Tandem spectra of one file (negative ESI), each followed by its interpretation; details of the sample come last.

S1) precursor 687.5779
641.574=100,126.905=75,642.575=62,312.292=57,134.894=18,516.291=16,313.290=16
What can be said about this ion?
Ion formula probably C40H79O8-. This scan alone may not settle the call. Elutes at 607 s.

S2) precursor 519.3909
473.383=100 C27H53O6-,474.388=23,475.381=11,126.906=5
Best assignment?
Ion formula C28H55O8-; adduct and structure open. This scan alone may not settle the call. Confidence 0.95. Elutes at 604 s.

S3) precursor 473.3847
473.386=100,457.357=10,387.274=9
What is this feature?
Ion formula probably C27H53O6-. Another ion of the same compound would help confirm this. Elutes at 602 s.

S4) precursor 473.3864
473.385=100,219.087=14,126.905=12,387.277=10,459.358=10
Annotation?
Ion formula probably C27H53O6-. Another ion of the same compound would help confirm this. Elutes at 598 s.

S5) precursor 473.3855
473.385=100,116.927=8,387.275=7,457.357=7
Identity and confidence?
Ion formula probably C27H53O6-. Another ion of the same compound would help confirm this. Elutes at 604 s.

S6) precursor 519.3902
473.386=100 C27H53O6-,474.389=28,219.085=7,112.985=7,475.375=7
Which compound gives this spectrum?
Ion formula probably C28H55O8-. This scan alone may not settle the call. Confidence 0.87. Elutes at 600 s.

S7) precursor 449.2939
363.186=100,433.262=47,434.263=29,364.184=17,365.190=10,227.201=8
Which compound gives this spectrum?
Formula candidates: C26H42ClN2O2- (61% of fragment height). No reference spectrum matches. Elutes at 608 s.

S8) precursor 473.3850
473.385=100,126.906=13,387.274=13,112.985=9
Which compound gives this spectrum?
Ion formula probably C27H53O6-. Elutes at 608 s.

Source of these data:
Sample origin: Asparagopsis taxiformis
Acquired on: Bruker timsTOF
Preparation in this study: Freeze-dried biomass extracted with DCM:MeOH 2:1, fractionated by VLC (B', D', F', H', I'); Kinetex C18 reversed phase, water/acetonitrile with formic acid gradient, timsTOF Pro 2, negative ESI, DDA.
Time: Spring
Material: gametophyte thalli
Sampling year: 2023
Run details: temp: 21; site: Shikmona
Data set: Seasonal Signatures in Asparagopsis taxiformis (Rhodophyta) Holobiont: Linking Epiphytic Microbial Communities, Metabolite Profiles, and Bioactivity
